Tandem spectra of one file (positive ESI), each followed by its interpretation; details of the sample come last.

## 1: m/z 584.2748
59.050(4)
73.029(4) (C3H5O2+)
88.113(5)
89.060(10)
103.040(100) (C4H7O3+)
133.086(6)
235.119(4)
283.264(18) (C18H35O2+)
284.267(4)
315.128(44) (C17H25Cl2O+)
316.133(4)
359.155(6) (C19H29Cl2O2+)
403.180(6) (C21H33Cl2O3+ (C6H15NO5 lost))
584.278(15) (C27H48Cl2NO8+ (precursor))
Best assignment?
Best ion formula, uncertain: C27H48Cl2NO8+. Estimated probability 0.65. Observed at 4.4 min.
Structure candidates for C27H44Cl2O8 [M+NH4]+, most likely first: CCCCCCCCCc1cc(Cl)c(OCCOCCOCCOCCOCCOCC(=O)O)c(Cl)c1 (in silico), p=0.08 | CCCCCCCCCc1ccc(OCCOCCOCCOCCOCCOCC(=O)O)c(Cl)c1Cl (in silico), p=0.03 | something else, p=0.89

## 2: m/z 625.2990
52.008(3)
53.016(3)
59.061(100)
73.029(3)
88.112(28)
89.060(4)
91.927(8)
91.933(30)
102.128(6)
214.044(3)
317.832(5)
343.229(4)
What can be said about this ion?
Low-mass fragments fit 102.128 C6H16N+, 88.112 C5H14N+, 59.061 C2H7N2+. No confident formula. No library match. Observed at 4.5 min.

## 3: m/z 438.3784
57.071(3)
59.061(3)
71.086(5) (C5H11+)
89.060(100)
91.929(5)
102.128(46)
103.040(13) (C4H7O3+)
133.086(47)
151.096(5) (C6H15O4+)
177.113(5)
239.149(81) (C10H23O6+ (C13H29N lost))
240.152(5)
315.128(23)
421.191(15)
What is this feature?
Best ion formula, uncertain: C23H52NO6+. Estimated probability 0.86. Observed at 4.4 min.

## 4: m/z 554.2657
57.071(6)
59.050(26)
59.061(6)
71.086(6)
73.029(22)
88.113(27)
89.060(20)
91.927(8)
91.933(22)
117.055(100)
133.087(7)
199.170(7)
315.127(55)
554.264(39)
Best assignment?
Low-mass fragments fit 117.055 C5H9O3+, 89.060 C4H9O2+, 88.113 C5H14N+, 73.029 C3H5O2+, 71.086 C5H11+, 59.061 C2H7N2+, 59.050 C3H7O+, 57.071 C4H9+. No confident formula. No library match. Observed at 4.4 min.

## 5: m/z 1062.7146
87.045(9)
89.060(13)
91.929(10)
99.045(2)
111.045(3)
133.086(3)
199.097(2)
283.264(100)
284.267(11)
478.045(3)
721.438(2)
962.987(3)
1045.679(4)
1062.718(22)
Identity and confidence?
Low-mass fragments fit 89.060 C4H9O2+, 87.045 C4H7O2+. No confident formula. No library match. Observed at 4.5 min.

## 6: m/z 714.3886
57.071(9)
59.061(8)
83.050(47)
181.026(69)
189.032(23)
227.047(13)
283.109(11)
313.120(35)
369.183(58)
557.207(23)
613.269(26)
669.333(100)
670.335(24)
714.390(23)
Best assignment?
Neutral losses: C2H7N to 669.333. Low-mass fragments fit 83.050 C5H7O+, 59.061 C2H7N2+, 57.071 C4H9+. No confident formula. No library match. Observed at 4.3 min.

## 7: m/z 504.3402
59.061(58)
69.071(6) (C5H9+)
86.097(75) (C5H12N+)
89.060(7)
91.931(10)
102.128(7) (C6H16N+)
104.107(8) (C5H14NO+)
125.000(20)
163.016(25)
184.074(8)
292.304(6)
300.246(9)
445.271(25) (C21H43NaO6P+ (C3H9N lost))
504.347(100) (C24H52NNaO6P+ (precursor))
Identity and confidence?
A weak lead: LPC O-16:0, C24H52NO6P, [M+Na]+. This ion alone may not settle the call. Estimated probability 0.62. Observed at 4.4 min.

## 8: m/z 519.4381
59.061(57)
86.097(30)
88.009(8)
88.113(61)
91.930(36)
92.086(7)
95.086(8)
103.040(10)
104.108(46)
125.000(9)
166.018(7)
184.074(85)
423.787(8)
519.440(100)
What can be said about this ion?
Low-mass fragments fit 104.108 C5H14NO+, 103.040 C4H7O3+, 95.086 C7H11+, 88.113 C5H14N+, 86.097 C5H12N+, 59.061 C2H7N2+. No confident formula. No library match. Observed at 4.4 min.

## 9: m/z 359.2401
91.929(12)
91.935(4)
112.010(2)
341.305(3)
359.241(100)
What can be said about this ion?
The ion is C17H36NaO6+. This ion alone may not settle the call. Observed at 4.4 min.

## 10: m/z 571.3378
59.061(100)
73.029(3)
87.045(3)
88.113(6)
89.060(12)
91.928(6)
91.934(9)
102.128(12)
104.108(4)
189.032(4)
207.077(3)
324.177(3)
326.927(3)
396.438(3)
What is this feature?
Low-mass fragments fit 102.128 C6H16N+, 89.060 C4H9O2+, 88.113 C5H14N+, 59.061 C2H7N2+. No confident formula. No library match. Observed at 4.4 min.

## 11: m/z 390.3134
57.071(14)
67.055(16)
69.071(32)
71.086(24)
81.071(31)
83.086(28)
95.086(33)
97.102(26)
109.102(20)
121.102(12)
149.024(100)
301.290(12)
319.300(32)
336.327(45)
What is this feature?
Low-mass fragments fit 121.102 C9H13+, 109.102 C8H13+, 97.102 C7H13+, 95.086 C7H11+, 83.086 C6H11+, 81.071 C6H9+, 71.086 C5H11+, 69.071 C5H9+, 67.055 C5H7+, 57.071 C4H9+. No confident formula. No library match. Observed at 4.5 min.

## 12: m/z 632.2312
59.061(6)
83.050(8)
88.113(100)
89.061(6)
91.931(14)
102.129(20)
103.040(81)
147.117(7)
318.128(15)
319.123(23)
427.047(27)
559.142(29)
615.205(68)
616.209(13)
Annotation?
Neutral losses: NH3 to 615.205. Low-mass fragments fit 147.117 C11H15+, 103.040 C4H7O3+, 102.129 C6H16N+, 89.061 C4H9O2+, 88.113 C5H14N+, 83.050 C5H7O+, 59.061 C2H7N2+. Candidate ion formulas, none certain: C26H38N3O15+, score 0.44. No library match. Observed at 4.4 min.

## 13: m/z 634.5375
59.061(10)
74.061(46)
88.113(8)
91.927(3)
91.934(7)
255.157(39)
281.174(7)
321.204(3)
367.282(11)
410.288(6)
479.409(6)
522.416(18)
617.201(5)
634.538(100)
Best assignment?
Low-mass fragments fit 88.113 C5H14N+, 74.061 C3H8NO+, 59.061 C2H7N2+. Candidate ion formulas, none certain: C34H72N3O7+, score 0.21. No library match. Observed at 4.3 min.

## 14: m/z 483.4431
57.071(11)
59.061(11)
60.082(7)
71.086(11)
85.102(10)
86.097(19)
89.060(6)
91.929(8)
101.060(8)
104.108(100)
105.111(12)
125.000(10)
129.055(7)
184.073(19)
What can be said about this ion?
Low-mass fragments fit 104.108 C5H14NO+, 89.060 C4H9O2+, 86.097 C5H12N+, 85.102 C6H13+, 71.086 C5H11+, 60.082 C3H10N+, 59.061 C2H7N2+, 57.071 C4H9+. No confident formula. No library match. Observed at 4.4 min.

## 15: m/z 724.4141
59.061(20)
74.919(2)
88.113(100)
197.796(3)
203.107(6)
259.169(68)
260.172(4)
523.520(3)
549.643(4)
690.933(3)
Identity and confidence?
Low-mass fragments fit 88.113 C5H14N+, 59.061 C2H7N2+. No confident formula. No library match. Observed at 4.5 min.

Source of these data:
Source: Homo sapiens
Acquired on: Q-Exactive
Preparation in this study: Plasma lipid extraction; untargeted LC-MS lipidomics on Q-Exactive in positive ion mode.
Clinical group: early-stage lung cancer
Method: positive mode LC-MS, Q-Exactive
Material: plasma
Data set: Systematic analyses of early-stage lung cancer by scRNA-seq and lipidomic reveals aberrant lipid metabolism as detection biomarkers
